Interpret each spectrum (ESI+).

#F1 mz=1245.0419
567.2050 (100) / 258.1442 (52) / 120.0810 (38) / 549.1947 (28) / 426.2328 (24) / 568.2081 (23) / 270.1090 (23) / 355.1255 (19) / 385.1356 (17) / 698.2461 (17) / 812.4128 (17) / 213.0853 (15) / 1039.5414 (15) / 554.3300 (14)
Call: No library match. No formula scored well. Low-mass fragments fit 120.0810 C8H10N+. Often a marker: 120.0810 (phenylalanine immonium); isomers are possible. tR 5.0 min.

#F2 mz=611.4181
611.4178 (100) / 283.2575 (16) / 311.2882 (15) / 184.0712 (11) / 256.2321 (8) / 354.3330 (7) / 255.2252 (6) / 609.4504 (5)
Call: Best ion formula, uncertain: C33H60N2O6P+. This scan alone may not settle the call. tR 9.7 min.

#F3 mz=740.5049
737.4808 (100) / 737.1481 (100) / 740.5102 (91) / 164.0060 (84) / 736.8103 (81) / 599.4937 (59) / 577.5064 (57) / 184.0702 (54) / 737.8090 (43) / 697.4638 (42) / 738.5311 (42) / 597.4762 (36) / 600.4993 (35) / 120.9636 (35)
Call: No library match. No formula scored well. tR 9.7 min.

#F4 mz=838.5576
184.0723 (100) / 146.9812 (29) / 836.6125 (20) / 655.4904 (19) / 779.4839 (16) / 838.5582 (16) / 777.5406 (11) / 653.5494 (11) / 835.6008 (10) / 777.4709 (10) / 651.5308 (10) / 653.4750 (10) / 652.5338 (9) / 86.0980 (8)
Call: Best ion formula, uncertain: C46H81NO10P+. Likely class: Glycerophospholipids. tR 8.5 min.

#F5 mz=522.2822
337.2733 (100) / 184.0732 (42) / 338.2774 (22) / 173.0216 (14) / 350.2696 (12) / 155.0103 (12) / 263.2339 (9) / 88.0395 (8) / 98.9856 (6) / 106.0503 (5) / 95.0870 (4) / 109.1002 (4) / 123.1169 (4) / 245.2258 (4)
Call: Likely the lipid LPS 18:2 (C24H44NO9P, [M+H]+). tR 6.1 min.

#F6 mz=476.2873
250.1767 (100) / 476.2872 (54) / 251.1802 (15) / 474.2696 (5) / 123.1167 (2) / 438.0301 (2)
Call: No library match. Formula candidates: C23H42NO9+ (score 0.10, explains 92%). tR 4.9 min.

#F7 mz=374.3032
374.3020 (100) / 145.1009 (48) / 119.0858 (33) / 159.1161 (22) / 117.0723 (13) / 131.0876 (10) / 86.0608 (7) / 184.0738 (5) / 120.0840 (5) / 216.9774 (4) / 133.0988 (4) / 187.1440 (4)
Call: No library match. Formula candidates: C24H40NO2+ (score 0.30, explains 54%). Low-mass fragments fit 145.1009 C11H13+, 119.0858 C9H11+, 86.0608 C4H8NO+. tR 7.6 min.

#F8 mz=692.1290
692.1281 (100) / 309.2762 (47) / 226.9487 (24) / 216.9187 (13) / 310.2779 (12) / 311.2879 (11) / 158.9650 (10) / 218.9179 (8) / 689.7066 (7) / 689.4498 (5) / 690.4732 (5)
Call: Reads as inorganic or metal-containing ion. This scan alone may not settle the call. tR 10.7 min.

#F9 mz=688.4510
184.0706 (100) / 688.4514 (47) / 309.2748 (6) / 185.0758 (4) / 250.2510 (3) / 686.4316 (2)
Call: Best ion formula, uncertain: C36H67NO9P+. This scan alone may not settle the call. tR 9.6 min.

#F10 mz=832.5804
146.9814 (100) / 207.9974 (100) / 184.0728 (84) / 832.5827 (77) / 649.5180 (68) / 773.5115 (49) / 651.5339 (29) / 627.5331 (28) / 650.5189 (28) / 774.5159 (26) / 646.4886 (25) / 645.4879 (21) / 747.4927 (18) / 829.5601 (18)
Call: Best ion formula, uncertain: C46H84NNaO8P+. tR 12.2 min.

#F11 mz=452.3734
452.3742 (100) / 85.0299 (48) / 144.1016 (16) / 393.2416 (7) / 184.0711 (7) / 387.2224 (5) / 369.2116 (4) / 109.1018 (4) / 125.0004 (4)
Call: Ion formula C27H50NO4+; adduct and structure open. This scan alone may not settle the call. tR 7.1 min.

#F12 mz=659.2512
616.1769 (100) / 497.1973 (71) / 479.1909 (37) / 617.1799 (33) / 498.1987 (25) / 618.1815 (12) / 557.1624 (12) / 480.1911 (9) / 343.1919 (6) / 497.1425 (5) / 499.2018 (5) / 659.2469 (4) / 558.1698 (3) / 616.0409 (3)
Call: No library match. No formula scored well. Neutral losses: C6H10O5 to 497.1973, C6H12O6 to 479.1909. tR 6.1 min.

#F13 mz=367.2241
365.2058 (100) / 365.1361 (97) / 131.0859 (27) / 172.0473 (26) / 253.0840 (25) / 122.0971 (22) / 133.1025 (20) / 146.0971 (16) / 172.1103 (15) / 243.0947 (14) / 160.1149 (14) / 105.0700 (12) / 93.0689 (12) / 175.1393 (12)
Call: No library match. No formula scored well. Low-mass fragments fit 146.0971 C10H12N+, 131.0859 C10H11+, 122.0971 C8H12N+, 105.0700 C8H9+. tR 6.7 min.

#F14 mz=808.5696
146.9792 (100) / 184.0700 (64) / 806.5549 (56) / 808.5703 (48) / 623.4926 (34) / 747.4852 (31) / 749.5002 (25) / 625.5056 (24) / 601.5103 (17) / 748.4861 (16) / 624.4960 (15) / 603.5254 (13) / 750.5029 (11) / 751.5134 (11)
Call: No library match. No formula scored well. Neutral losses: C3H9N to 749.5002. tR 9.8 min.

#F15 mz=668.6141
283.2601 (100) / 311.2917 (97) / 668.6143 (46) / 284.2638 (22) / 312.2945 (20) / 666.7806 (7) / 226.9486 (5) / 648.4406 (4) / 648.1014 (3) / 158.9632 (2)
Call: Best ion formula, uncertain: C41H82NO5+. This scan alone may not settle the call. tR 11.1 min.

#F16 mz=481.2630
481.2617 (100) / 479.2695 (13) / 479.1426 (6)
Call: Ion formula C20H42NaO11+; adduct and structure open. Another ion of the same compound would help confirm this. tR 3.1 min.

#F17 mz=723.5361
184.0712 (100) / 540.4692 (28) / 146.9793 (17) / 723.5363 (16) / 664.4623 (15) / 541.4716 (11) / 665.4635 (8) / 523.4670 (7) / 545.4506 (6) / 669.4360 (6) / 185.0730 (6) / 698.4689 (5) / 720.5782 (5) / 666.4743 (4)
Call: Best ion formula, uncertain: C39H77N2NaO6P+. This scan alone may not settle the call. tR 9.3 min.

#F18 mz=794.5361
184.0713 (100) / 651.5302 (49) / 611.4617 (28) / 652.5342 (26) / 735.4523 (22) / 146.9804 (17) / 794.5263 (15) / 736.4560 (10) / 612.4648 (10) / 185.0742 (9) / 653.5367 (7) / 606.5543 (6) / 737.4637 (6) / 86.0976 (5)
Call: Best ion formula, uncertain: C44H77NO9P+. tR 9.1 min.

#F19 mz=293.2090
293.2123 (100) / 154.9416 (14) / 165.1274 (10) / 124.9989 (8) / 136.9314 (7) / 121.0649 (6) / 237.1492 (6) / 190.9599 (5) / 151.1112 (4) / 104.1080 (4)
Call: Best ion formula, uncertain: C18H29O3+. This scan alone may not settle the call. tR 6.2 min.

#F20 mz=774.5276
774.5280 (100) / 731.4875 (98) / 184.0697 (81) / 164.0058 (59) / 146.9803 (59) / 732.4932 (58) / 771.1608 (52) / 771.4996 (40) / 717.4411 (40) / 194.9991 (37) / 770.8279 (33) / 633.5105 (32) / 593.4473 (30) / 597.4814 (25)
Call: Best ion formula, uncertain: C41H77NO10P+. tR 10.1 min.

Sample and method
Species: Mus musculus
Acquired on: impact
Preparation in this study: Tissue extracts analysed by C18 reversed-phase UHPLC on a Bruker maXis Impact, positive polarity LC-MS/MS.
Material: uterus
Treatment: Candida colonization
Method: C18 RP-UHPLC positive maXis Impact
